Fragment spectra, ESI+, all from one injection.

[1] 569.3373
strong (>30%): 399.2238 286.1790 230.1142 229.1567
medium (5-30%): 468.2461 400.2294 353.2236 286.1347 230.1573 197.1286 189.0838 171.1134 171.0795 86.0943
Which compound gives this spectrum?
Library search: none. No formula scored well. Observed at 2.6 min.

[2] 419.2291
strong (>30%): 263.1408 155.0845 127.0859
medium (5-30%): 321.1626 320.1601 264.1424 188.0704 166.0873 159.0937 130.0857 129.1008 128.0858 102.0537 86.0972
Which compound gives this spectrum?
Best ion formula, uncertain: C21H31N4O5+. Observed at 2.6 min.

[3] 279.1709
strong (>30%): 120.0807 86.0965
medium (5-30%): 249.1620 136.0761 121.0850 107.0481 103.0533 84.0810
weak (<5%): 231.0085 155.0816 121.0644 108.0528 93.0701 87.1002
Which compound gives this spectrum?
Likely H-Ile-Phe, CCC(C)C(N)C(=O)NC(Cc1ccccc1)C(=O)O or a close isomer (C15H22N2O3, [M+H]+). Likely class: Carboxylic acids and derivatives. Estimated probability 0.79. Observed at 2.6 min.
Possible structures for C15H22N2O3 [M+H]+ (probability): H-Leu-Phe-OH, CC(C)CC(N)C(=O)NC(Cc1ccccc1)C(=O)O, p=0.30; H-Ile-Phe, CCC(C)C(N)C(=O)NC(Cc1ccccc1)C(=O)O, p=0.12; not listed, p=0.58
Peak assignments: 155.0816 = C7H11N2O2+; 136.0761 = C8H10NO+; 121.0644 = C8H9O+; 120.0807 = C8H10N+; 107.0481 = C7H7O+; 103.0533 = C8H7+; 93.0701 = C7H9+; 86.0965 = C5H12N+; 84.0810 = C5H10N+

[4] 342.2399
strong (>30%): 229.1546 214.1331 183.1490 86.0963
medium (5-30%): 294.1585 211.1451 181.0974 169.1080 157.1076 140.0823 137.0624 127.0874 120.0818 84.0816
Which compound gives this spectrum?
Likely formula C17H31N3O4 ([M+H]+, ion C17H32N3O4+). Estimated probability 0.78. Observed at 2.6 min.
Possible structures for C17H31N3O4 [M+H]+ (probability): Pro-Ile-Ile, CCC(C)C(NC(=O)C(NC(=O)C1CCCN1)C(C)CC)C(=O)O, p=0.15; diprotin A, CCC(C)C(N)C(=O)N1CCCC1C(=O)NC(C(=O)O)C(C)CC, p=0.06; Leu-Pro-Ile, CCC(C)C(NC(=O)C1CCCN1C(=O)C(N)CC(C)C)C(=O)O, p=0.04; not listed, p=0.75
Peak assignments: 229.1546 = C11H21N2O3+; 211.1451 = C11H19N2O2+; 183.1490 = C10H19N2O+; 181.0974 = C9H13N2O2+; 140.0823 = C6H10N3O+; 127.0874 = C6H11N2O+; 86.0963 = C5H12N+; 84.0816 = C5H10N+

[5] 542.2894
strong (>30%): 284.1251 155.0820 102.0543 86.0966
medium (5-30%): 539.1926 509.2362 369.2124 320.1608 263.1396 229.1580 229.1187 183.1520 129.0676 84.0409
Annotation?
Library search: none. No formula scored well. Fragments with one fitting formula: 102.0543 C4H8NO2+, 86.0966 C5H12N+. Commonly read as 86.0966 (leucine or isoleucine immonium), though other structures fit. Observed at 2.6 min.

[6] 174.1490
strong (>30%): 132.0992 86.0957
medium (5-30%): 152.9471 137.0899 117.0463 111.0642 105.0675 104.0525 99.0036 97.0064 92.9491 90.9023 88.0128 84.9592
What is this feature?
Likely formula C9H19NO2 ([M+H]+, ion C9H20NO2+). Estimated probability 0.86. Observed at 2.6 min.
Peak assignments: 86.0957 = C5H12N+ (loss of C4H8O2)

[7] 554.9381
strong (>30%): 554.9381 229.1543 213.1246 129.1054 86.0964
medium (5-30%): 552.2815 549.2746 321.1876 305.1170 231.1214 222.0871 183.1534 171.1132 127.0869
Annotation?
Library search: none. No formula scored well. Fragments with one fitting formula: 127.0869 C6H11N2O+, 86.0964 C5H12N+. Commonly read as 86.0964 (leucine or isoleucine immonium), though other structures fit. Observed at 2.6 min.

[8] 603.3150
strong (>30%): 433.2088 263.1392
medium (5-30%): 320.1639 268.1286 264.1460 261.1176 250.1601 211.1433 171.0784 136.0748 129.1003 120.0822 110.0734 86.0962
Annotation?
Likely formula C29H42N6O8 ([M+H]+, ion C29H43N6O8+). Likely class: Carboxylic acids and derivatives. A better scan would help confirm this. Estimated probability 0.92. Observed at 2.7 min.
Peak assignments: 433.2088 = C21H29N4O6+; 320.1639 = C21H22NO2+; 268.1286 = C12H18N3O4+; 264.1460 = C12H18N5O2+; 263.1392 = C14H19N2O3+; 250.1601 = C18H20N+; 211.1433 = C11H19N2O2+; 171.0784 = C10H9N3+•; 136.0748 = C8H10NO+; 86.0962 = C5H12N+

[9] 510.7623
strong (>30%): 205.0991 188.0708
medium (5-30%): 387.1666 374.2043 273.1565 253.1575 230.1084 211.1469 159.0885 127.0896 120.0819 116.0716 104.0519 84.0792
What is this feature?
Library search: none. No formula scored well. Observed at 2.7 min.

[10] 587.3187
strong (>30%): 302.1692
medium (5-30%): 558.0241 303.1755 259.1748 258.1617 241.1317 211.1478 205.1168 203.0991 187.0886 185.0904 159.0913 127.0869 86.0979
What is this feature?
Likely formula C29H42N6O7 ([M+H]+, ion C29H43N6O7+). A better scan would help confirm this. Estimated probability 0.80. Observed at 2.7 min.
Peak assignments: 258.1617 = C17H22O2+•; 211.1478 = C16H19+; 185.0904 = C6H11N5O2+•; 159.0913 = C10H11N2+; 127.0869 = C6H11N2O+

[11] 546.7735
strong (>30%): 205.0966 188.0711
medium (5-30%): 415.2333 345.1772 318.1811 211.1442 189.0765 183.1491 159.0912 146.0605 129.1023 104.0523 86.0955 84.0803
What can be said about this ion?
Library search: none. No formula scored well. Fragments with one fitting formula: 159.0912 C10H11N2+, 86.0955 C5H12N+, 84.0803 C5H10N+. Commonly read as 159.0912 (tryptophan immonium), 84.0803 (lysine or pipecolate immonium), though other structures fit. Observed at 2.7 min.

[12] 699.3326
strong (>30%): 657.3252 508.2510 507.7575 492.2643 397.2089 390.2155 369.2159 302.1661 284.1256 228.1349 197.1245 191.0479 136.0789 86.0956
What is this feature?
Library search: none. No formula scored well. Fragments with one fitting formula: 86.0956 C5H12N+. Commonly read as 86.0956 (leucine or isoleucine immonium), though other structures fit. Observed at 2.7 min.

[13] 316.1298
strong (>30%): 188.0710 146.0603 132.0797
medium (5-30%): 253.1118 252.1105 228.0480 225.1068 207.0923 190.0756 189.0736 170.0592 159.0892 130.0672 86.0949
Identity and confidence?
The ion is C16H18N3O4+. Likely class: Carboxylic acids and derivatives. Estimated probability 0.98. Observed at 2.7 min.
Possible structures (probability): Golotimod, NC(CCC(=O)NC(Cc1c[nH]c2ccccc12)C(=O)O)C(=O)O as [M+H-H2O]+, p=0.30; PyroGlu-Trp, O=C1CCC(C(=O)NC(Cc2c[nH]c3ccccc23)C(=O)O)N1 as [M+H]+, p=0.18; C=C(NC(C)=O)C(=O)NC(Cc1c[nH]c2ccccc12)C(=O)O as [M+H]+ (in silico), p=0.03; not listed, p=0.49
Peak assignments: 252.1105 = C12H16N2O4+•; 207.0923 = C14H11N2+; 188.0710 = C11H10NO2+; 170.0592 = C11H8NO+; 146.0603 = C9H8NO+

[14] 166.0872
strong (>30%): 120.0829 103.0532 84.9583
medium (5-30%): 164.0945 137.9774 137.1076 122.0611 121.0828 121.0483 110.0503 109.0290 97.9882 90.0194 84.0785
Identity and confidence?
Best ion formula, uncertain: C9H12NO2+. A better scan would help confirm this. Observed at 2.7 min.

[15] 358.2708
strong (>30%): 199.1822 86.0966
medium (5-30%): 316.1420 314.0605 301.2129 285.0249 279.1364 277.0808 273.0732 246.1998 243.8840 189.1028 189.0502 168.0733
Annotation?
The ion is C18H36N3O4+. A better scan would help confirm this. Estimated probability 0.93. Observed at 2.8 min.
Possible structures for C18H35N3O4 [M+H]+ (probability): Leu-leu-leu, CC(C)CC(N)C(=O)NC(CC(C)C)C(=O)NC(CC(C)C)C(=O)O, p=0.29; Ile-Ile-Ile, CCC(C)C(N)C(=O)NC(C(=O)NC(C(=O)O)C(C)CC)C(C)CC, p=0.09; Leu-Ile-Ile, CCC(C)C(NC(=O)C(NC(=O)C(N)CC(C)C)C(C)CC)C(=O)O, p=0.05; Leu-Leu-Ile, CCC(C)C(NC(=O)C(CC(C)C)NC(=O)C(N)CC(C)C)C(=O)O, p=0.04; Ile-Ile-Leu, CCC(C)C(N)C(=O)NC(C(=O)NC(CC(C)C)C(=O)O)C(C)CC, p=0.03; not listed, p=0.50
Peak assignments: 301.2129 = C15H29N2O4+ (loss of C3H7N); 189.1028 = C11H13N2O+; 86.0966 = C5H12N+

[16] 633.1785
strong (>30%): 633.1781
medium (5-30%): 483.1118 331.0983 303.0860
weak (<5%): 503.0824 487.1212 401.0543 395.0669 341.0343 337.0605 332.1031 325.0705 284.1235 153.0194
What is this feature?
Likely Hesperidin, COc1ccc(C2CC(=O)c3c(O)cc(OC4OC(COC5OC(C)C(O)C(O)C5O)C(O)C(O)C4O)cc3O2)cc1O or a close isomer (C28H34O15, [M+Na]+). Likely class: Flavonoids. Estimated probability 0.89. Observed at 2.9 min.
Possible structures for C28H34O15 [M+Na]+ (probability): Hesperidin, COc1ccc(C2CC(=O)c3c(O)cc(OC4OC(COC5OC(C)C(O)C(O)C5O)C(O)C(O)C4O)cc3O2)cc1O, p=0.30; Neohesperidin, COc1ccc(C2CC(=O)c3c(O)cc(OC4OC(CO)C(O)C(O)C4OC4OC(C)C(O)C(O)C4O)cc3O2)cc1O, p=0.10; COc1cc(C2CC(=O)c3c(O)cc(OC4OC(CO)C(O)C(O)C4OC4OC(C)C(O)C(O)C4O)cc3O2)ccc1O, p=0.04; not listed, p=0.56
Peak assignments: 633.1781 = C28H34NaO15+ precursor; 503.0824 = C21H20NaO13+; 487.1212 = C22H24NaO11+; 325.0705 = C18H13O6+; 303.0860 = C16H15O6+

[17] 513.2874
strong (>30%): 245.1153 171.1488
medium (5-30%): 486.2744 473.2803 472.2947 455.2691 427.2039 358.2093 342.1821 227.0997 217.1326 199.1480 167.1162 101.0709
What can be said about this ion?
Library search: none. No formula scored well. Mass differences fit HCN to 486.2744. Fragments with one fitting formula: 101.0709 C4H9N2O+. Observed at 2.9 min.

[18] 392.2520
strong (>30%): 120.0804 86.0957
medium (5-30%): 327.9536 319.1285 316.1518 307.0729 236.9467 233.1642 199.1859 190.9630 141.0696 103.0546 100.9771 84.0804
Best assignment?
Likely formula C21H33N3O4 ([M+H]+, ion C21H34N3O4+). A better scan would help confirm this. Estimated probability 0.70. Observed at 3.0 min.
Possible structures for C21H33N3O4 [M+H]+ (probability): Leu-Phe-Leu, CC(C)CC(N)C(=O)NC(Cc1ccccc1)C(=O)NC(CC(C)C)C(=O)O, p=0.11; Leu-Leu-Phe, CC(C)CC(N)C(=O)NC(CC(C)C)C(=O)NC(Cc1ccccc1)C(=O)O, p=0.08; Leu-Phe-Ile, CCC(C)C(NC(=O)C(Cc1ccccc1)NC(=O)C(N)CC(C)C)C(=O)O, p=0.05; Phe-Ile-Leu, CCC(C)C(NC(=O)C(N)Cc1ccccc1)C(=O)NC(CC(C)C)C(=O)O, p=0.04; Phe-Leu-Ile, CCC(C)C(NC(=O)C(CC(C)C)NC(=O)C(N)Cc1ccccc1)C(=O)O, p=0.04; not listed, p=0.68
Peak assignments: 233.1642 = C14H21N2O+; 141.0696 = C11H9+; 120.0804 = C8H10N+; 103.0546 = C8H7+; 86.0957 = C5H12N+; 84.0804 = C5H10N+

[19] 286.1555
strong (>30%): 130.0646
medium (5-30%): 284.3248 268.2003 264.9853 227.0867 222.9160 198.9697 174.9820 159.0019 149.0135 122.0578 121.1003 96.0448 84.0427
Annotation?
Best ion formula, uncertain: C16H20N3O2+. Much of the strong signal is not assigned to this ion. Observed at 3.0 min.

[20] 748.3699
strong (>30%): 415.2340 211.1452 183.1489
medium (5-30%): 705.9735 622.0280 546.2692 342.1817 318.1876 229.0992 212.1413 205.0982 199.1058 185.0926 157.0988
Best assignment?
Best ion formula, uncertain: C35H54N7O9S+. Estimated probability 0.58. Observed at 3.0 min.
Possible structures for C35H53N7O9S [M+H]+ (probability): CSCCC(NC(=O)C(NC(=O)C(N)C(C)O)C(C)O)C(=O)N1CCCC1C(=O)NC(CC(C)C)C(=O)NC(Cc1c[nH]c2ccccc12)C(=O)O, p=0.25; not listed, p=0.75
Peak assignments: 211.1452 = C11H19N2O2+; 205.0982 = C11H13N2O2+; 199.1058 = C7H13N5O2+•; 185.0926 = C8H13N2O3+; 183.1489 = C10H19N2O+

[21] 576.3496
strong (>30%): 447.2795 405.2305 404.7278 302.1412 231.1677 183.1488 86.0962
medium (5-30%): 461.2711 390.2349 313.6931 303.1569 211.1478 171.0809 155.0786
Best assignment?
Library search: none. No formula scored well. Fragments with one fitting formula: 86.0962 C5H12N+. Commonly read as 86.0962 (leucine or isoleucine immonium), though other structures fit. Observed at 3.0 min.

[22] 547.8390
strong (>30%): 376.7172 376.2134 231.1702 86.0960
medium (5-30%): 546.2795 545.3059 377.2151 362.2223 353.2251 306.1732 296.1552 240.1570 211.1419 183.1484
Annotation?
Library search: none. No formula scored well. Fragments with one fitting formula: 86.0960 C5H12N+. Commonly read as 86.0960 (leucine or isoleucine immonium), though other structures fit. Observed at 3.0 min.

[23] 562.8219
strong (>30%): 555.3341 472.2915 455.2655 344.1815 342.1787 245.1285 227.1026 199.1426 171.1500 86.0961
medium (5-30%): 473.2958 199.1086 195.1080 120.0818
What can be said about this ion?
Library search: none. No formula scored well. Fragments with one fitting formula: 171.1500 C9H19N2O+, 86.0961 C5H12N+. Commonly read as 86.0961 (leucine or isoleucine immonium), though other structures fit. Observed at 3.1 min.

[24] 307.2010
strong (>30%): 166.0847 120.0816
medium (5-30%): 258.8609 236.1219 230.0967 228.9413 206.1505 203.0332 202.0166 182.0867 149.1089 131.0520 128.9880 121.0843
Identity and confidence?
Best ion formula, uncertain: C17H27N2O3+. Much of the strong signal is not assigned to this ion. Observed at 3.2 min.

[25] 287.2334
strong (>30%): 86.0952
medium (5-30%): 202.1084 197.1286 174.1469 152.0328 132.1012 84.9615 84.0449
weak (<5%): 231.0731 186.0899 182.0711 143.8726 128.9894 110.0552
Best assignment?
Likely formula C15H30N2O3 ([M+H]+, ion C15H31N2O3+). Observed at 3.3 min.

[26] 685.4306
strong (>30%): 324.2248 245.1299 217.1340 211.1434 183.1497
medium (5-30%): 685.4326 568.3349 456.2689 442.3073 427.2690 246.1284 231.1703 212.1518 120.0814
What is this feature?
Best ion formula, uncertain: C36H57N6O7+. A better scan would help confirm this. Estimated probability 0.80. Observed at 3.3 min.
Possible structures for C36H56N6O7 [M+H]+ (probability): CCC(C)C(NC(=O)C(NC(=O)C1CCCN1C(=O)C(Cc1ccccc1)NC(=O)C1CCCN1)C(C)CC)C(=O)NC(C(=O)O)C(C)C, p=0.13; CCC(C)C(N)C(=O)N1CCCC1C(=O)NC(Cc1ccccc1)C(=O)N1CCCC1C(=O)NC(CC(C)C)C(=O)NC(C(=O)O)C(C)C (in silico), p=0.04; not listed, p=0.83
Peak assignments: 685.4326 = C36H57N6O7+ precursor; 568.3349 = C32H46N3O6+; 456.2689 = C22H38N3O7+; 442.3073 = C26H40N3O3+; 324.2248 = C12H30N5O5+; 246.1284 = C18H16N+; 245.1299 = C14H17N2O2+; 231.1703 = C11H23N2O3+; 217.1340 = C13H17N2O+; 211.1434 = C11H19N2O2+; 183.1497 = C10H19N2O+; 120.0814 = C8H10N+

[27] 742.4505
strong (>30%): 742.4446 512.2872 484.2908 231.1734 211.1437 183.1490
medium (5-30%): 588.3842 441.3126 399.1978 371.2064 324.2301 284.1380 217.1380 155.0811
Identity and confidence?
Best ion formula, uncertain: C38H60N7O8+. Estimated probability 0.78. Observed at 3.3 min.
Possible structures for C38H59N7O8 [M+H]+ (probability): CCC(C)C(NC(=O)C(NC(=O)C1CCCN1C(=O)C(Cc1ccccc1)NC(=O)C1CCCN1C(=O)CN)C(C)CC)C(=O)NC(C(=O)O)C(C)C, p=0.39; CCC(C)C(NC(=O)C1CCCN1C(=O)C(Cc1ccccc1)NC(=O)C1CCCN1C(=O)CN)C(=O)NC(CC(C)C)C(=O)NC(C(=O)O)C(C)C, p=0.17; not listed, p=0.44
Peak assignments: 742.4446 = C38H60N7O8+ precursor; 512.2872 = C27H38N5O5+; 231.1734 = C16H23O+; 211.1437 = C11H19N2O2+; 183.1490 = C10H19N2O+; 155.0811 = C7H11N2O2+

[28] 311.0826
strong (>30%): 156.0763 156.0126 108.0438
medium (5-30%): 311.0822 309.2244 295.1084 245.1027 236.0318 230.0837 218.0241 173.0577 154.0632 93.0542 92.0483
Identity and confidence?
Likely Sulfadimethoxine, COc1cc(NS(=O)(=O)c2ccc(N)cc2)nc(OC)n1 (C12H14N4O4S, [M+H]+). Likely class: Benzene and substituted derivatives. Estimated probability 0.75. Observed at 3.4 min.
Possible structures for C12H14N4O4S [M+H]+ (probability): Sulfadimethoxine, COc1cc(NS(=O)(=O)c2ccc(N)cc2)nc(OC)n1, p=0.75; sulphamoprine, COc1cc(OC)nc(NS(=O)(=O)c2ccc(N)cc2)n1, p=0.09; Sulfadoxine, COc1ncnc(NS(=O)(=O)c2ccc(N)cc2)c1OC, p=0.05; not listed, p=0.11
Peak assignments: 311.0822 = C12H15N4O4S+ precursor; 245.1027 = C12H13N4O2+ (loss of H2O2S); 218.0241 = C6H8N3O4S+ from *S(=O)(=O)Nc1cc(OC)nc(OC)n1; 156.0763 = C6H10N3O2+ from *Nc1cc(OC)nc(OC)n1; 108.0438 = C6H6NO+

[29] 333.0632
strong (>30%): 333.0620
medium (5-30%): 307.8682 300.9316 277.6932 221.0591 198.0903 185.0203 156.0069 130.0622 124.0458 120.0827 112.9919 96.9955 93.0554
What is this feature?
Best ion formula, uncertain: C12H14N4NaO4S+. This ion alone may not settle the call. Observed at 3.4 min.

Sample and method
Source given for the study: multiple bacteria species
Instrument: maXis
Preparation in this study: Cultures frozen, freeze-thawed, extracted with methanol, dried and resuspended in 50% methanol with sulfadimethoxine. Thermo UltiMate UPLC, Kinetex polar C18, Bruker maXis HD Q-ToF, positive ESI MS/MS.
Sample metadata: extract: methanol; medium: fecal culture medium with bile salts; strain: Bifidobacterium sp. 12_1_47BFAA; material: bacterial culture; time: 72 h anaerobic incubation; method: polar C18 reverse phase, positive ESI, maXis Q-ToF
Data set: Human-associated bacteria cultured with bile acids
